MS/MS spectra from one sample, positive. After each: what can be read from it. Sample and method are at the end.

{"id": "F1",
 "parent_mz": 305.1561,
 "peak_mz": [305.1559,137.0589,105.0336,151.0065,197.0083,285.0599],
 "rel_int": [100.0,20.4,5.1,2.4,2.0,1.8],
 "ion": ["C12H26NaO7+ (precursor)","C8H9O2+ (C4H17NaO5 lost)","C7H5O+","","",""]}
Annotation: [M+Na]+ of C12H26O7, probably Hexaethylene glycol, OCCOCCOCCOCCOCCOCCO. Another ion of the same compound would help confirm this. Elutes at 2.1 min.

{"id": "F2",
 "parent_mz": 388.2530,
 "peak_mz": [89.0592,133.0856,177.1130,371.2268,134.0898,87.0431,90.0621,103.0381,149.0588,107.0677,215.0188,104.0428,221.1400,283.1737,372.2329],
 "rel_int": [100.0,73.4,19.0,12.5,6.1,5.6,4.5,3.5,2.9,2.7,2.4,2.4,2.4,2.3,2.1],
 "ion": ["C4H9O2+ (piece *CCOCCO)","C6H13O3+ (piece *CCOCCOCCO)","C8H17O4+ (piece *CCOCCOCCOCCO)","C16H35O9+ (NH3 lost)","","C4H7O2+","","","","","","","","",""]}
Annotation: [M+NH4]+ of C16H34O9, probably Octaethylene glycol, OCCOCCOCCOCCOCCOCCOCCOCCO. Likely class: Organooxygen compounds. Elutes at 2.8 min.
Possible structures for C16H34O9 [M+NH4]+ (probability): 0.89 Octaethylene glycol, OCCOCCOCCOCCOCCOCCOCCOCCO | 0.11 none of these

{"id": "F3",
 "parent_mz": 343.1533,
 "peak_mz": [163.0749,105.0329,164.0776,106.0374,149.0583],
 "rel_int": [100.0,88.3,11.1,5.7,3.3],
 "ion": ["C10H11O2+ (C10H12O3 lost)","C7H5O+","","",""]}
Annotation: [M+H]+ of C20H22O5; best candidate, uncertain: Di(propylene glycol) dibenzoate, CC(COCC(C)OC(=O)c1ccccc1)OC(=O)c1ccccc1. Elutes at 1.7 min.
Possible structures for C20H22O5 [M+H]+ (probability): 0.61 Di(propylene glycol) dibenzoate, CC(COCC(C)OC(=O)c1ccccc1)OC(=O)c1ccccc1 | 0.11 2-(2-benzoyloxypropoxy)propyl benzoate, CC(COC(=O)c1ccccc1)OCC(C)OC(=O)c1ccccc1 | 0.10 3-(3-benzoyloxypropoxy)propyl benzoate, O=C(OCCCOCCCOC(=O)c1ccccc1)c1ccccc1 | 0.09 2-(1-benzoyloxypropan-2-yloxy)propyl benzoate, CC(COC(=O)c1ccccc1)OC(C)COC(=O)c1ccccc1 | 0.09 none of these

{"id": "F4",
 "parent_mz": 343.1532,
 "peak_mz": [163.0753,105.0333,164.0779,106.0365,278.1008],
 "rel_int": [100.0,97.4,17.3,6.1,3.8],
 "ion": ["C10H11O2+ (C10H12O3 lost)","C7H5O+","","",""]}
Annotation: [M+H]+ of C20H22O5; best candidate, uncertain: Di(propylene glycol) dibenzoate, CC(COCC(C)OC(=O)c1ccccc1)OC(=O)c1ccccc1. Likely class: Benzene and substituted derivatives. Elutes at 0.6 min.
Possible structures for C20H22O5 [M+H]+ (probability): 0.61 Di(propylene glycol) dibenzoate, CC(COCC(C)OC(=O)c1ccccc1)OC(=O)c1ccccc1 | 0.11 2-(2-benzoyloxypropoxy)propyl benzoate, CC(COC(=O)c1ccccc1)OCC(C)OC(=O)c1ccccc1 | 0.10 3-(3-benzoyloxypropoxy)propyl benzoate, O=C(OCCCOCCCOC(=O)c1ccccc1)c1ccccc1 | 0.09 2-(1-benzoyloxypropan-2-yloxy)propyl benzoate, CC(COC(=O)c1ccccc1)OC(C)COC(=O)c1ccccc1 | 0.09 none of these

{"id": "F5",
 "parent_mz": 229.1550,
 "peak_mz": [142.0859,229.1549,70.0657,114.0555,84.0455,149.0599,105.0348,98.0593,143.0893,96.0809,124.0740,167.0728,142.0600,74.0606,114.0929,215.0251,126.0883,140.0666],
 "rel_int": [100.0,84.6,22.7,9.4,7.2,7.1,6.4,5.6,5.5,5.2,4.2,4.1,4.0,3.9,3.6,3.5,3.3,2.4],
 "ion": ["C7H12NO2+ (C4H9NO lost)","C11H21N2O3+ (precursor)","C4H8N+ (C7H13NO3 lost)","C5H8NO2+ (C6H13NO lost)","C4H6NO+ (C7H15NO2 lost)","","C7H5O+ (C4H16N2O2 lost)","C5H8NO+ (C6H13NO2 lost)","","C6H10N+ (C5H11NO3 lost)","C7H10NO+ (C4H11NO2 lost)","","","","","","",""]}
Annotation: [M]+ of C11H21N2O3; best candidate, uncertain: Tmap, CC(C(=O)N1CCCC1C(=O)[O-])[N+](C)(C)C. Elutes at 0.4 min.
Possible structures (probability): 0.65 Tmap, CC(C(=O)N1CCCC1C(=O)[O-])[N+](C)(C)C as [M]+ | 0.03 C[N+](C)(C)CCC(=O)N1CCCC1C(=O)O as [M]+ (in silico) | 0.32 none of these

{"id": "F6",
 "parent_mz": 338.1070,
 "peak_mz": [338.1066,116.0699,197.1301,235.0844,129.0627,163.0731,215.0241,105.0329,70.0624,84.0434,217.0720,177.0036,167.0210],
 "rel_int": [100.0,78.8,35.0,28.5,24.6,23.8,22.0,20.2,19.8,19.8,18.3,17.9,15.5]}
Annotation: Tentative composition C18H18NaO5+. What was isolated is the M+1 isotope of that ion. Elutes at 3.1 min.

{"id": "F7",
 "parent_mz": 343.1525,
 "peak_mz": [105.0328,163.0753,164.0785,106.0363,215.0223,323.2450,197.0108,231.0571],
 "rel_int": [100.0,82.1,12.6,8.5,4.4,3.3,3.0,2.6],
 "ion": ["C7H5O+","C10H11O2+ (C10H12O3 lost)","","","","","",""]}
Annotation: [M+H]+ of C20H22O5; best candidate, uncertain: Di(propylene glycol) dibenzoate, CC(COCC(C)OC(=O)c1ccccc1)OC(=O)c1ccccc1. Likely class: Benzene and substituted derivatives. Elutes at 2.8 min.
Possible structures for C20H22O5 [M+H]+ (probability): 0.60 Di(propylene glycol) dibenzoate, CC(COCC(C)OC(=O)c1ccccc1)OC(=O)c1ccccc1 | 0.11 2-(2-benzoyloxypropoxy)propyl benzoate, CC(COC(=O)c1ccccc1)OCC(C)OC(=O)c1ccccc1 | 0.10 3-(3-benzoyloxypropoxy)propyl benzoate, O=C(OCCCOCCCOC(=O)c1ccccc1)c1ccccc1 | 0.09 2-(1-benzoyloxypropan-2-yloxy)propyl benzoate, CC(COC(=O)c1ccccc1)OC(C)COC(=O)c1ccccc1 | 0.10 none of these

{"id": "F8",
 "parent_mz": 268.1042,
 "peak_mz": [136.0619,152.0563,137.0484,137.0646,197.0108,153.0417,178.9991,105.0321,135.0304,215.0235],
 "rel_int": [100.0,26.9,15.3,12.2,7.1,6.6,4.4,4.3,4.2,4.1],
 "ion": ["C5H6N5+ protonated adenine","C5H6N5O+ (C5H8O3 lost)","","","","","","","C5H3N4O+ (C5H11NO3 lost)",""]}
Annotation: [M+H]+ of C10H13N5O4, probably Adenosine, Nc1ncnc2c1ncn2C1OC(CO)C(O)C1O. Elutes at 0.4 min.
Possible structures for C10H13N5O4 [M+H]+ (probability): 0.89 Adenosine, Nc1ncnc2c1ncn2C1OC(CO)C(O)C1O | 0.11 none of these

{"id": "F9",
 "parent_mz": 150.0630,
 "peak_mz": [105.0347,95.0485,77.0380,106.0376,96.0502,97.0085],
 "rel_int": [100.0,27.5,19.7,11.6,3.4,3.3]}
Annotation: The ion is C9H9O2+. What was isolated is the M+1 isotope of that ion. Elutes at 1.7 min.

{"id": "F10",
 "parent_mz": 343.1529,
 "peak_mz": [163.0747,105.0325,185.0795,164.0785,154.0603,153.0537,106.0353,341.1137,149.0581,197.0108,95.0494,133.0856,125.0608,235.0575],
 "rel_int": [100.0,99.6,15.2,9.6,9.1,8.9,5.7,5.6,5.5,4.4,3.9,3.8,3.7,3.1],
 "ion": ["C10H11O2+ (C10H12O3 lost)","C7H5O+","C9H13O4+ (C11H10O lost)","","","C8H9O3+ (C12H14O2 lost)","","","C9H9O2+ (C11H14O3 lost)","","","","",""]}
Annotation: [M+H]+ of C20H22O5; best candidate, uncertain: Di(propylene glycol) dibenzoate, CC(COCC(C)OC(=O)c1ccccc1)OC(=O)c1ccccc1. Likely class: Benzene and substituted derivatives. Elutes at 2.2 min.
Possible structures for C20H22O5 [M+H]+ (probability): 0.59 Di(propylene glycol) dibenzoate, CC(COCC(C)OC(=O)c1ccccc1)OC(=O)c1ccccc1 | 0.11 2-(2-benzoyloxypropoxy)propyl benzoate, CC(COC(=O)c1ccccc1)OCC(C)OC(=O)c1ccccc1 | 0.10 3-(3-benzoyloxypropoxy)propyl benzoate, O=C(OCCCOCCCOC(=O)c1ccccc1)c1ccccc1 | 0.09 2-(1-benzoyloxypropan-2-yloxy)propyl benzoate, CC(COC(=O)c1ccccc1)OC(C)COC(=O)c1ccccc1 | 0.11 none of these

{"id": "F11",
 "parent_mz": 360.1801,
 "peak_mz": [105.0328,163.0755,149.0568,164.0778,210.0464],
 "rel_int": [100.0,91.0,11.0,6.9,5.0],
 "ion": ["C7H5O+","C10H11O2+ (C10H15NO3 lost)","","",""]}
Annotation: [M+NH4]+ of C20H22O5; best candidate, uncertain: Di(propylene glycol) dibenzoate, CC(COCC(C)OC(=O)c1ccccc1)OC(=O)c1ccccc1. Likely class: Benzene and substituted derivatives. Elutes at 1.6 min.
Possible structures for C20H22O5 [M+NH4]+ (probability): 0.62 Di(propylene glycol) dibenzoate, CC(COCC(C)OC(=O)c1ccccc1)OC(=O)c1ccccc1 | 0.14 2-(2-benzoyloxypropoxy)propyl benzoate, CC(COC(=O)c1ccccc1)OCC(C)OC(=O)c1ccccc1 | 0.06 2-(1-benzoyloxypropan-2-yloxy)propyl benzoate, CC(COC(=O)c1ccccc1)OC(C)COC(=O)c1ccccc1 | 0.04 3-(3-benzoyloxypropoxy)propyl benzoate, O=C(OCCCOCCCOC(=O)c1ccccc1)c1ccccc1 | 0.14 none of these

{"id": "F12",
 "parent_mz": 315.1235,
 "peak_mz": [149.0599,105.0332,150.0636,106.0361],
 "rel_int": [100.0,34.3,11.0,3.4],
 "ion": ["C9H9O2+ (C9H10O3 lost)","C7H5O+","",""]}
Annotation: Likely Diethylene glycol dibenzoate, O=C(OCCOCCOC(=O)c1ccccc1)c1ccccc1 or a close isomer (C18H18O5, [M+H]+). Elutes at 0.0 min.
Possible structures for C18H18O5 [M+H]+ (probability): 0.48 Diethylene glycol dibenzoate, O=C(OCCOCCOC(=O)c1ccccc1)c1ccccc1 | 0.52 none of these

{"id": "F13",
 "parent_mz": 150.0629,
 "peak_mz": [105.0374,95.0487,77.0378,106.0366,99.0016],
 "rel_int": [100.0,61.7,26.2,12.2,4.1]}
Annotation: The ion is C9H9O2+. What was isolated is the M+1 isotope of that ion. Elutes at 0.7 min.

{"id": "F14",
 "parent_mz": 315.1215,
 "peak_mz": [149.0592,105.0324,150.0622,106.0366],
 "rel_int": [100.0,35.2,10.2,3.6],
 "ion": ["C9H9O2+ (C9H10O3 lost)","C7H5O+","",""]}
Annotation: [M+H]+ of C18H18O5; best candidate, uncertain: Diethylene glycol dibenzoate, O=C(OCCOCCOC(=O)c1ccccc1)c1ccccc1. Elutes at 2.9 min.
Possible structures for C18H18O5 [M+H]+ (probability): 0.56 Diethylene glycol dibenzoate, O=C(OCCOCCOC(=O)c1ccccc1)c1ccccc1 | 0.44 none of these

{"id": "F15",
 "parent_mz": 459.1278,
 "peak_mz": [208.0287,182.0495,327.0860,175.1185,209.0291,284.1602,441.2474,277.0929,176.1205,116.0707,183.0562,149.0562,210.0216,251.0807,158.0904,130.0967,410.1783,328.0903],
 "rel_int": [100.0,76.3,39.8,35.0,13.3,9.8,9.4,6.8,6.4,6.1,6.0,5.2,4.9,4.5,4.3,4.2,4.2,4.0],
 "ion": ["","","C11H15N6O4S+ (piece *n1cnc2c(NC(=O)NC(C(=O)O)C(C)O)nc(SC)nc21)","C6H15N4O2+","","C13H22N3O4+ (C3HN3O4S lost)","","","","C5H10NO2+","","","C9H8NO3S+","","","C5H12N3O+","",""]}
Annotation: [M+H]+ of C16H22N6O8S, probably CSc1nc(NC(=O)NC(C(=O)O)C(C)O)c2ncn(C3OC(CO)C(O)C3O)c2n1. Likely class: Purine nucleosides. Elutes at 2.8 min.
Possible structures for C16H22N6O8S [M+H]+ (probability): 0.72 CSc1nc(NC(=O)NC(C(=O)O)C(C)O)c2ncn(C3OC(CO)C(O)C3O)c2n1 | 0.28 none of these

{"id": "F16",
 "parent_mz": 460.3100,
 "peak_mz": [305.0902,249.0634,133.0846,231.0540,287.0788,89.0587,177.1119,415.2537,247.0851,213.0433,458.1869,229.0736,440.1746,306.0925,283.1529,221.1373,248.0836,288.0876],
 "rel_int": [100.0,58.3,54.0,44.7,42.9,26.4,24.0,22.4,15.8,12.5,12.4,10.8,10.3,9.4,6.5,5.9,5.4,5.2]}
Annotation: Tentative composition C20H46NO10+. A better scan would help confirm this. Elutes at 3.0 min.

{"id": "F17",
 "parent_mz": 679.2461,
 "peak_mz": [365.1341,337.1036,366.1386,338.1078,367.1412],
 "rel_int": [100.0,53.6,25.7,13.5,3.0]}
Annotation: Ranked ion formulas (unconfirmed): C29H43O18+ (100% of fragment height). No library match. Elutes at 2.8 min.

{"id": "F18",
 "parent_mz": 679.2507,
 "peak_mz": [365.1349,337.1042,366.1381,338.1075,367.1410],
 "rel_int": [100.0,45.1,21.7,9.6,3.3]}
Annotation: Ranked ion formulas (unconfirmed): C40H39O10+ (96% of fragment height). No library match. Elutes at 1.7 min.

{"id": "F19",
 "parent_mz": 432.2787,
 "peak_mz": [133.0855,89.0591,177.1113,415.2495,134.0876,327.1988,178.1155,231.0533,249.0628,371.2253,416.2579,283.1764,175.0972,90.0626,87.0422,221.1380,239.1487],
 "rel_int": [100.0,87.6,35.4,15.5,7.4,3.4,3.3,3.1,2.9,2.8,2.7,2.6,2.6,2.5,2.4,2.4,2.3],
 "ion": ["C6H13O3+ (piece *CCOCCOCCO)","C4H9O2+ (piece *CCOCCO)","C8H17O4+ (piece *CCOCCOCCOCCO)","C18H39O10+ (NH3 lost)","","","","","","","","","","","","",""]}
Annotation: [M+NH4]+ of C18H38O10, probably Nonaethylene glycol, OCCOCCOCCOCCOCCOCCOCCOCCOCCO. Elutes at 3.0 min.
Possible structures for C18H38O10 [M+NH4]+ (probability): 0.87 Nonaethylene glycol, OCCOCCOCCOCCOCCOCCOCCOCCOCCO | 0.13 none of these

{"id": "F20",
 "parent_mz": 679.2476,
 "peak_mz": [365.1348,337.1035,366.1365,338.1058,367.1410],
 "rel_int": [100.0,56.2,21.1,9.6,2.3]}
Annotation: Ranked ion formulas (unconfirmed): C29H43O18+ (100% of fragment height). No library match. Elutes at 2.3 min.

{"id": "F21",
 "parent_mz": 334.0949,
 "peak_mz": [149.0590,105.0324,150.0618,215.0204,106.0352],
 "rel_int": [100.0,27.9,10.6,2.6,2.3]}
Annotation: Ranked ion formulas (unconfirmed): C15H17N3O4P+ (94% of fragment height). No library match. Elutes at 2.1 min.

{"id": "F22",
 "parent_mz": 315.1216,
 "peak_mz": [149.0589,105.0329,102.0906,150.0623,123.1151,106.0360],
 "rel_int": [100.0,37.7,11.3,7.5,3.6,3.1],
 "ion": ["C9H9O2+ (C9H10O3 lost)","C7H5O+","","","",""]}
Annotation: [M+H]+ of C18H18O5; best candidate, uncertain: Diethylene glycol dibenzoate, O=C(OCCOCCOC(=O)c1ccccc1)c1ccccc1. Elutes at 2.3 min.
Possible structures for C18H18O5 [M+H]+ (probability): 0.56 Diethylene glycol dibenzoate, O=C(OCCOCCOC(=O)c1ccccc1)c1ccccc1 | 0.44 none of these

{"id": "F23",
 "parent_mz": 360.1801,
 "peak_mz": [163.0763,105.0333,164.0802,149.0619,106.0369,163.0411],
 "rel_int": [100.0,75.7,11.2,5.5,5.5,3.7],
 "ion": ["C10H11O2+ (C10H15NO3 lost)","C7H5O+","","","",""]}
Annotation: [M+NH4]+ of C20H22O5; best candidate, uncertain: Di(propylene glycol) dibenzoate, CC(COCC(C)OC(=O)c1ccccc1)OC(=O)c1ccccc1. Likely class: Benzene and substituted derivatives. Elutes at 0.6 min.
Possible structures for C20H22O5 [M+NH4]+ (probability): 0.63 Di(propylene glycol) dibenzoate, CC(COCC(C)OC(=O)c1ccccc1)OC(=O)c1ccccc1 | 0.14 2-(2-benzoyloxypropoxy)propyl benzoate, CC(COC(=O)c1ccccc1)OCC(C)OC(=O)c1ccccc1 | 0.06 2-(1-benzoyloxypropan-2-yloxy)propyl benzoate, CC(COC(=O)c1ccccc1)OC(C)COC(=O)c1ccccc1 | 0.04 3-(3-benzoyloxypropoxy)propyl benzoate, O=C(OCCCOCCCOC(=O)c1ccccc1)c1ccccc1 | 0.13 none of these

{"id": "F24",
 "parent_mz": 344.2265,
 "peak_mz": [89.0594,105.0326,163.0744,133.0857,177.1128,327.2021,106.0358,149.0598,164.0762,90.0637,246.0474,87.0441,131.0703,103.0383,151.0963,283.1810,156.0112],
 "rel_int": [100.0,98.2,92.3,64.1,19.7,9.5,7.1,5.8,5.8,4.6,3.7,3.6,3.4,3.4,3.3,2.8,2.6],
 "ion": ["C4H9O2+ (piece *CCOCCO)","C7H5O+","C10H11O2+ (C4H23NO6 lost)","C6H13O3+ (piece *CCOCCOCCO)","C8H17O4+ (piece *CCOCCOCCOCCO)","C14H31O8+ (NH3 lost)","","C9H9O2+ (C5H25NO6 lost)","","","","","","","","",""]}
Annotation: [M+NH4]+ of C14H30O8, probably heptaethylene glycol, OCCOCCOCCOCCOCCOCCOCCO. Likely class: Organooxygen compounds. Elutes at 2.6 min.
Possible structures for C14H30O8 [M+NH4]+ (probability): 0.89 heptaethylene glycol, OCCOCCOCCOCCOCCOCCOCCO | 0.11 none of these

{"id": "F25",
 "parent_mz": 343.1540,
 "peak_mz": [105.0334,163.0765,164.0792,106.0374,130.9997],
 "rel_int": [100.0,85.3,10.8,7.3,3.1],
 "ion": ["C7H5O+","C10H11O2+ (C10H12O3 lost)","","",""]}
Annotation: [M+H]+ of C20H22O5; best candidate, uncertain: Di(propylene glycol) dibenzoate, CC(COCC(C)OC(=O)c1ccccc1)OC(=O)c1ccccc1. Likely class: Benzene and substituted derivatives. Elutes at 0.1 min.
Possible structures for C20H22O5 [M+H]+ (probability): 0.61 Di(propylene glycol) dibenzoate, CC(COCC(C)OC(=O)c1ccccc1)OC(=O)c1ccccc1 | 0.11 2-(2-benzoyloxypropoxy)propyl benzoate, CC(COC(=O)c1ccccc1)OCC(C)OC(=O)c1ccccc1 | 0.10 3-(3-benzoyloxypropoxy)propyl benzoate, O=C(OCCCOCCCOC(=O)c1ccccc1)c1ccccc1 | 0.09 2-(1-benzoyloxypropan-2-yloxy)propyl benzoate, CC(COC(=O)c1ccccc1)OC(C)COC(=O)c1ccccc1 | 0.09 none of these

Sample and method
Source: Homo sapiens
MS platform: maXis
Preparation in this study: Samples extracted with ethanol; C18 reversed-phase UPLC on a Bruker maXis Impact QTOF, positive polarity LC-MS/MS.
Method: C18 RP-UPLC maXis Impact positive mode
Material: feces
Clinical group: healthy late preterm infant
Repository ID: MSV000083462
